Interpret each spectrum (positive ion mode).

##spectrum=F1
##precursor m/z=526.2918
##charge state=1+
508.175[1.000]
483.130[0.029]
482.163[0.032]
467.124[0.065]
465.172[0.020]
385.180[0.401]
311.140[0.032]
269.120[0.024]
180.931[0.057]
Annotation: Tentative composition C30H36N7O2+. A better scan would help confirm this. Some main peaks are unassigned, so the spectrum may be mixed. Retention time: 6.7 min.

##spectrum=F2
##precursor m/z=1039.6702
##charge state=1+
521.342[0.144]
520.340[0.941]
503.333[0.026]
502.330[0.162]
337.274[0.025]
258.110[0.034]
185.077[0.026]
184.073[1.000] C5H15NO4P+
125.000[0.031]
104.107[0.553] C5H14NO+
Annotation: Tentative composition C52H101N2O14P2+. Likely class: Glycerophospholipids. (p = 0.84). Retention time: 6.8 min.

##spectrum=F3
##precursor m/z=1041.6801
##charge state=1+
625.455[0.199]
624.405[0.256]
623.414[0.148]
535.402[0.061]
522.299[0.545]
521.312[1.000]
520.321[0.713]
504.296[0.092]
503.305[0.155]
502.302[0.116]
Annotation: Tentative composition C52H101N2O14P2+. What was isolated is the M+2 isotope of that ion. Retention time: 6.9 min.

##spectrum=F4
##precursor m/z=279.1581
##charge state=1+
240.099[0.034]
184.073[0.058]
149.023[1.000] C8H5O3+
137.132[0.021]
123.117[0.033]
112.991[0.038]
109.101[0.035]
104.107[0.043]
95.085[0.071] C7H11+
Annotation: [M+H]+ of C16H22O4; a weak lead is Dibutyl phthalate, CCCCOC(=O)c1ccccc1C(=O)OCCCC or something close to it. Likely class: Benzene and substituted derivatives. (p = 0.51). Retention time: 6.9 min.
Candidates for C16H22O4 [M+H]+, with the chance of each: Dibutyl phthalate, CCCCOC(=O)c1ccccc1C(=O)OCCCC: 0.51; Diisobutyl phthalate, CC(C)COC(=O)c1ccccc1C(=O)OCC(C)C: 0.07; MEHP, CCCCC(CC)COC(=O)c1ccccc1C(=O)O: 0.05; none of these: 0.37

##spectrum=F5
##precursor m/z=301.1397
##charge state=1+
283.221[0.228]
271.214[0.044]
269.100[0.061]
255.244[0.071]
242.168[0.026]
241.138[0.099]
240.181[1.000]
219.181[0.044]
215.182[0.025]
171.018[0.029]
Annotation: Composition C16H22NaO4+; not identified further. Another ion of the same compound would help confirm this. Some main peaks are unassigned, so the spectrum may be mixed. Retention time: 6.9 min.

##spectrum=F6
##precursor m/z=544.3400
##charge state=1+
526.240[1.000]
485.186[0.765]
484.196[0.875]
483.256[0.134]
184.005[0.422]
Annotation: Composition C28H51NO7P+; not identified further. A better scan would help confirm this. Some main peaks are unassigned, so the spectrum may be mixed. Retention time: 7.0 min.

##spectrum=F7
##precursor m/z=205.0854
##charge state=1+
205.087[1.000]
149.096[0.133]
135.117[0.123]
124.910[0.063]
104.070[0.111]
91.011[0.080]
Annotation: Tentative composition C12H13O3+. Retention time: 7.0 min.

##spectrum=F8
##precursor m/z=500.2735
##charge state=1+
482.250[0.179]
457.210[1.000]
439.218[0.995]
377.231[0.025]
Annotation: Composition C23H44NNaO7P+; not identified further. A better scan would help confirm this. Some main peaks are unassigned, so the spectrum may be mixed. Retention time: 7.0 min.

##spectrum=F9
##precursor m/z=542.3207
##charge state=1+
483.248[1.000] C23H41NaO7P+ (C3H9N lost)
337.274[0.073] C21H37O3+
146.982[0.146] C2H5NaO4P+
104.107[0.381] C5H14NO+
Annotation: C26H50NNaO7P+; most likely C26H50NO7P as [M+Na]+. No structure assigned. Likely class: Glycerophospholipids. (p = 0.99). Retention time: 7.1 min.

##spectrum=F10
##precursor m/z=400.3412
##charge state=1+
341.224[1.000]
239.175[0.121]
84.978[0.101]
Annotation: Composition C23H46NO4+; not identified further. Some main peaks are unassigned, so the spectrum may be mixed. Retention time: 7.2 min.

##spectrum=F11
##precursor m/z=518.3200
518.323[0.376] C24H50NNaO7P+ (precursor)
460.251[0.024]
459.249[1.000] C21H41NaO7P+ (C3H9N lost)
335.256[0.023]
313.274[0.355] C19H37O3+
146.982[0.588] C2H5NaO4P+
Annotation: A weak lead: LPC 16:0, C24H50NO7P, [M+Na]+. (p = 0.64). Retention time: 7.2 min.

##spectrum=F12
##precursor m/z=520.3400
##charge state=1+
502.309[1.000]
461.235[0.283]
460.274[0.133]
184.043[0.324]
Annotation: Tentative composition C26H51NO7P+. A better scan would help confirm this. Retention time: 7.2 min.

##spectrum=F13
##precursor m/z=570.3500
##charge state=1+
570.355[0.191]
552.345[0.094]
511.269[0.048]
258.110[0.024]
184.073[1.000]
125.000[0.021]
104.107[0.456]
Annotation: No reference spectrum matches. Candidate ion formulas, none certain: C30H49N3NaO6+ (score 0.08, explains 77%). By mass alone: 104.107 C5H14NO+. Commonly read as 104.107 (choline), though other structures fit. Retention time: 7.3 min.

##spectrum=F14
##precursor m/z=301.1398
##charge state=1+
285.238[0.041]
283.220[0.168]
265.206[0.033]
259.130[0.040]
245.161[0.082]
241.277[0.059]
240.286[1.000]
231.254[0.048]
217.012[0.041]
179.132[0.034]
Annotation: Composition C16H22NaO4+; not identified further. Another ion of the same compound would help confirm this. Retention time: 7.3 min.

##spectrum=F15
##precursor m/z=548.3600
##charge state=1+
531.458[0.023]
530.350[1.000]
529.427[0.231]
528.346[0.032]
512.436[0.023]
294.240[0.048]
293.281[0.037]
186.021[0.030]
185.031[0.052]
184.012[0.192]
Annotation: Tentative composition C28H53NO7P+. What was isolated is the M+2 isotope of that ion. Retention time: 7.3 min.

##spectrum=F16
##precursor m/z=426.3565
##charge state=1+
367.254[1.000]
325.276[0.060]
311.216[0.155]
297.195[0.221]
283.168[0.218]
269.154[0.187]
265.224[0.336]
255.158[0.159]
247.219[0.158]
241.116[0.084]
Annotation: Tentative composition C25H48NO4+. A better scan would help confirm this. Some main peaks are unassigned, so the spectrum may be mixed. Retention time: 7.5 min.

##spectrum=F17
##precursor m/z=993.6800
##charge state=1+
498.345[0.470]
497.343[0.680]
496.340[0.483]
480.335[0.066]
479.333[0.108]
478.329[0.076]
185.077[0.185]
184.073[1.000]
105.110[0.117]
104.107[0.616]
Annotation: Tentative composition C48H101N2O14P2+. What was isolated is the M+2 isotope of that ion. (p = 0.51). Retention time: 7.5 min.

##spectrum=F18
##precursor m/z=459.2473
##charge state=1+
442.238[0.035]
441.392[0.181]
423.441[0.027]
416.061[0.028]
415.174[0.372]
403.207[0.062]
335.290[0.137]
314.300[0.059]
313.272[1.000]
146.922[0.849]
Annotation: Tentative composition C21H41NaO7P+. A better scan would help confirm this. Retention time: 7.6 min.

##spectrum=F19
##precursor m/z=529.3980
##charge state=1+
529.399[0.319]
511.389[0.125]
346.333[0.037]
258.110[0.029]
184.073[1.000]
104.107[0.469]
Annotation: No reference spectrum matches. Candidate ion formulas, none certain: C25H58N2O7P+ (score 0.23, explains 96%). Neutral losses: H2O to 511.389. By mass alone: 104.107 C5H14NO+. Commonly read as 104.107 (choline), though other structures fit. Retention time: 7.7 min.

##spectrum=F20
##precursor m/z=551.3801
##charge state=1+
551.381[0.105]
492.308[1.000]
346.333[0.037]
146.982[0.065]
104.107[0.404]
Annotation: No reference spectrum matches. Formula: undetermined. Neutral losses: C3H9N to 492.308. By mass alone: 104.107 C5H14NO+. Commonly read as 104.107 (choline), though other structures fit. Retention time: 7.7 min.

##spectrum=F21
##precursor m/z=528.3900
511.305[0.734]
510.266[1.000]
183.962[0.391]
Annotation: Tentative composition C29H54NO7+. A better scan would help confirm this. Some main peaks are unassigned, so the spectrum may be mixed. Retention time: 7.7 min.

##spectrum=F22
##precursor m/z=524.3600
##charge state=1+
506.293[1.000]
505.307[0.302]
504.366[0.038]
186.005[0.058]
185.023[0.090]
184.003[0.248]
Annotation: Tentative composition C26H53NO7P+. What was isolated is the M+2 isotope of that ion. Retention time: 7.7 min.

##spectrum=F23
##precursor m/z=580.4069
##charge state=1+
562.467[0.077]
561.474[0.126]
544.527[0.022]
543.495[0.054]
525.155[0.395]
522.355[1.000] C26H53NO7P+ (C2H6N2 lost)
Annotation: Tentative composition C28H59N3O7P+. A better scan would help confirm this. (p = 0.72). Retention time: 7.8 min.

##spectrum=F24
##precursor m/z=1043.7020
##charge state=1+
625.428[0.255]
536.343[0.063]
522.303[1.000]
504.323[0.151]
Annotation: Composition C52H105N2O14P2+; not identified further. A better scan would help confirm this. Some main peaks are unassigned, so the spectrum may be mixed. Retention time: 7.8 min.

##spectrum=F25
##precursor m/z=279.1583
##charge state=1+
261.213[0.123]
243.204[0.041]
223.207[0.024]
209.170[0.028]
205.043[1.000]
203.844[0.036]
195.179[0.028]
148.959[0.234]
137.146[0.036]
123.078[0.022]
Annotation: Composition C16H23O4+; not identified further. A better scan would help confirm this. Some main peaks are unassigned, so the spectrum may be mixed. Retention time: 7.8 min.

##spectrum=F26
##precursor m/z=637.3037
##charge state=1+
637.306[0.145] C33H51O8P2+ (precursor)
581.243[1.000] C29H43O8P2+ (C4H8 lost)
525.180[0.355] C25H35O8P2+
469.118[0.039]
393.087[0.161] C15H23O8P2+
337.024[0.060] C11H15O8P2+
Annotation: Tentative composition C33H51O8P2+. Another ion of the same compound would help confirm this. (p = 0.67). Retention time: 7.8 min.

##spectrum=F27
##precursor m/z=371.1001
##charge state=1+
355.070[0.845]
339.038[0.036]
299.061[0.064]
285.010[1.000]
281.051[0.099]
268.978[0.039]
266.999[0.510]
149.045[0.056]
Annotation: Reads as siloxane background ion. A better scan would help confirm this. (p = 0.93). Retention time: 7.8 min.

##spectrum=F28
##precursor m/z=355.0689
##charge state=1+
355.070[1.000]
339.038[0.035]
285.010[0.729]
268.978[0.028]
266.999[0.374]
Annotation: Reads as siloxane background ion. (p = 0.95). Retention time: 7.8 min.

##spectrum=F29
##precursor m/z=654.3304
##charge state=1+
637.307[0.426] C33H51O8P2+ (NH3 lost)
581.243[1.000] C29H43O8P2+ (C4H11N lost)
525.178[0.333] C25H35O8P2+
484.724[0.056]
470.093[0.054]
469.097[0.057]
393.086[0.070] C15H23O8P2+
250.962[0.050]
184.074[0.092] C5H15NO4P+
168.178[0.055]
Annotation: Tentative composition C33H54NO8P2+. (p = 0.58). Retention time: 7.8 min.
Candidates for C33H50O8P2 [M+NH4]+, with the chance of each: CC(C)(C)c1ccc(OP2(=O)OCC3(CO2)COP(=O)(Oc2ccc(C(C)(C)C)cc2C(C)(C)C)OC3)c(C(C)(C)C)c1: 0.33; none of these: 0.67

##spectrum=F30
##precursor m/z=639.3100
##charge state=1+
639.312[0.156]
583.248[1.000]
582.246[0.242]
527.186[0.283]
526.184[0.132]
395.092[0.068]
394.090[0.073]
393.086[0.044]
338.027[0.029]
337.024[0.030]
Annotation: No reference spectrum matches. Candidate ion formulas, none certain: C31H47N2O12+ (score 0.09, explains 65%). Neutral losses: C4H8 to 583.248. Retention time: 7.9 min.

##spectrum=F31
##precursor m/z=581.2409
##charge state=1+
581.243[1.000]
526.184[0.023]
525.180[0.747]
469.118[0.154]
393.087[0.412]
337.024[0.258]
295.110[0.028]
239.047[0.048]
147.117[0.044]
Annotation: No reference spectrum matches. Candidate ion formulas, none certain: C23H42NaO15+ (score 0.28, explains 93%). Neutral losses: C4H8 to 525.180. By mass alone: 147.117 C11H15+. Retention time: 7.9 min.

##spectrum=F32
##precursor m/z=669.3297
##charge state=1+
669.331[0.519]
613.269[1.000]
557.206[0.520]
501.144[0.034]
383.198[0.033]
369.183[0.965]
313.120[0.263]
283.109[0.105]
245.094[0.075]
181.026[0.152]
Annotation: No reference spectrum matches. Candidate ion formulas, none certain: C41H46N2NaO5+ (score 0.16, explains 100%). Neutral losses: C4H8 to 613.269. Retention time: 8.2 min.

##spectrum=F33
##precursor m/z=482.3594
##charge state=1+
482.360[0.651] C24H53NO6P+ (precursor)
184.073[0.204] C5H15NO4P+
125.000[0.044] C2H6O4P+
104.107[1.000] C5H14NO+
Annotation: Likely the lipid LPC O-16:0 (C24H52NO6P, [M+H]+). (p = 0.84). Retention time: 8.2 min.

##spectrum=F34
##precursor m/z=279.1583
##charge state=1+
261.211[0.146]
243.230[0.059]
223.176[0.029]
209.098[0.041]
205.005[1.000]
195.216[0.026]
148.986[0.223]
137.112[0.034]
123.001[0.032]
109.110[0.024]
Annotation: Composition C16H23O4+; not identified further. A better scan would help confirm this. Some main peaks are unassigned, so the spectrum may be mixed. Retention time: 8.3 min.

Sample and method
Organism: Homo sapiens
Instrument: LTQ Velos ETD
Study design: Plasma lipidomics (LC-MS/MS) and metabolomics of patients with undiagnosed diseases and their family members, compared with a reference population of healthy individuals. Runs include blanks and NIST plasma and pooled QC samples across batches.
Run details: material: blood plasma; method: LC-MS/MS lipidomics, positive mode; clinical group: undiagnosed disease network participant (proband or relative)
Project: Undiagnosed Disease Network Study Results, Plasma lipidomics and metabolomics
